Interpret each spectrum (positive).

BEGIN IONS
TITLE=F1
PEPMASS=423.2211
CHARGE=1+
70.0652 6 C4H8N+
86.0965 4 C5H12N+
102.0549 3 C4H8NO2+
120.0806 4 C8H10N+
135.9754 3
138.0523 4 C5H9NNaO2+
169.0583 5 C5H10N2NaO3+
195.0731 5
207.7630 3
213.0845 23 C7H14N2NaO4+
266.1102 22 C10H17N3NaO4+
310.1365 41 C12H21N3NaO5+
313.0583 3
379.1961 6
423.2209 100 precursor
END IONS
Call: Likely formula C18H32N4O6 ([M+Na]+, ion C18H32N4NaO6+). RT 1.9 min.

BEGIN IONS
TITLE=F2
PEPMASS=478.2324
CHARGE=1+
56.0499 12 C3H6N+
86.0964 6 C5H12N+
104.0528 100 C4H10NS+
149.0744 36 C5H13N2OS+
159.0917 10 C10H11N2+
166.9420 5
178.0489 5 C9H8NO3+
181.1424 5
243.0803 18
260.1054 54
411.3268 6
END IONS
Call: Likely formula C19H35N5O7S ([M+H]+, ion C19H36N5O7S+). RT 1.9 min.

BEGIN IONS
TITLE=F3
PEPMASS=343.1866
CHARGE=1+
56.9010 3
70.0654 42 C4H8N+
84.0448 6 C4H6NO+
86.0965 8 C5H12N+
87.0551 4 C3H7N2O+
110.0712 5 C5H8N3+
130.0652 21 C9H8N+
132.0808 7 C9H10N+
153.0655 7 C7H9N2O2+
155.0816 31 C7H11N2O2+
170.0602 6 C11H8NO+
197.1054 4
208.8210 4
229.1538 6
252.9676 4
283.1546 6 C16H19N4O+ loss of CH4N2O
284.1387 57 C16H18N3O2+ loss of CH5N3
326.1637 5
343.1867 100 precursor
END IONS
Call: [M+H]+ of C17H22N6O2; a weak lead is NC(N)=NCCCC1NC(=O)C(Cc2c[nH]c3ccccc23)NC1=O or something close to it. Likely class: Indoles and derivatives. RT 2.0 min.
Possible structures for C17H22N6O2 [M+H]+ (probability): NC(N)=NCCCC1NC(=O)C(Cc2c[nH]c3ccccc23)NC1=O: 0.33; something else: 0.67

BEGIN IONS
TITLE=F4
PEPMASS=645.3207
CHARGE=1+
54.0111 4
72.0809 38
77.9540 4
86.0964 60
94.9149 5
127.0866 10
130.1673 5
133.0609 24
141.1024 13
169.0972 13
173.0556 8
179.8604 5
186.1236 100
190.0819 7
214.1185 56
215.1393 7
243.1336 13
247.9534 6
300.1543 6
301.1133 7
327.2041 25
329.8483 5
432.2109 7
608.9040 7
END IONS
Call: Low-mass fragments fit 173.0556 C6H9N2O4+, 169.0972 C8H13N2O2+, 141.1024 C7H13N2O+, 127.0866 C6H11N2O+, 86.0964 C5H12N+, 72.0809 C4H10N+. Often a marker: 86.0964 (leucine or isoleucine immonium); isomers are possible. RT 2.0 min.

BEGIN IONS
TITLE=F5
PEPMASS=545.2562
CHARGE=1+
70.0654 76 C4H8N+
86.0964 2
88.0393 2
116.0709 2
127.0864 10 C6H11N2O+
155.0812 14 C7H11N2O2+
175.0720 3
183.1491 2
185.0551 7 C7H9N2O4+
229.1544 100 C11H21N2O3+
230.1583 3
242.0773 6 C9H12N3O5+
286.1754 7 C13H24N3O4+
317.1083 3
END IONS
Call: Best ion formula, uncertain: C22H37N6O10+. RT 2.0 min.

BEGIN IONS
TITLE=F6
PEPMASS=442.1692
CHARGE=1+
62.0158 4
70.0654 8 C4H8N+
86.0964 22 C5H12N+
155.0440 5
225.0520 5 C12H10NaO3+
295.1161 11
339.1425 6 C16H20N4NaO3+
341.1211 20 C15H18N4NaO4+
398.1433 32 C17H21N5NaO5+ loss of C2H4O
442.1689 100 precursor
END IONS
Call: Best ion formula, uncertain: C19H25N5NaO6+. RT 2.0 min.

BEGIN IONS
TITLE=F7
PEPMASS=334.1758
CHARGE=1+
70.0654 87 C4H8N+
86.0965 17 C5H12N+
101.0709 4 C4H9N2O+
120.0806 38 C8H10N+
130.0652 10 C9H8N+
141.0650 15 C6H9N2O2+
183.9945 4
187.1077 100 C8H15N2O3+
188.0702 6 C11H10NO2+
202.8836 4
217.1341 9 C13H17N2O+
245.1271 7
270.1231 34 C15H16N3O2+ loss of C2H8O2
334.1757 7 precursor
END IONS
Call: Likely Phe-Pro-Ala, CC(NC(=O)C1CCCN1C(=O)C(N)Cc1ccccc1)C(=O)O or a close isomer (C17H23N3O4, [M+H]+). Likely class: Polypeptides. RT 2.0 min.
Possible structures for C17H23N3O4 [M+H]+ (probability): Phe-Pro-Ala, CC(NC(=O)C1CCCN1C(=O)C(N)Cc1ccccc1)C(=O)O: 0.75; something else: 0.25

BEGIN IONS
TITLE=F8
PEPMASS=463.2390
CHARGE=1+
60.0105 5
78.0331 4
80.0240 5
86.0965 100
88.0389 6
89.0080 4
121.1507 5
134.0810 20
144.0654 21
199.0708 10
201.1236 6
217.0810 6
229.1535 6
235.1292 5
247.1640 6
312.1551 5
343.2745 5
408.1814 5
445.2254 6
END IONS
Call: Low-mass fragments fit 144.0654 C6H10NO3+, 134.0810 C5H12NO3+, 88.0389 C3H6NO2+, 86.0965 C5H12N+, 80.0240 C3H2N3+. Often a marker: 86.0965 (leucine or isoleucine immonium); isomers are possible. Formula candidates: C19H35N4O9+, score 0.49. RT 2.1 min.

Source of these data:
Organism or sample type: Mus musculus
MS platform: Q Exactive
Method: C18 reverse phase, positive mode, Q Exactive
Strain: C57BL/6N
Time: necropsy
Extract: methanol-water (1:1)
Sleep: sleep deprivation
Material: stool
Treatment: MV
Latitude and longitude as deposited: 42.06 N, 87.67 W
Study: ONR Primary - Stool
Keywords: sleep, GNPS, ONR, Stool, Metabolomics
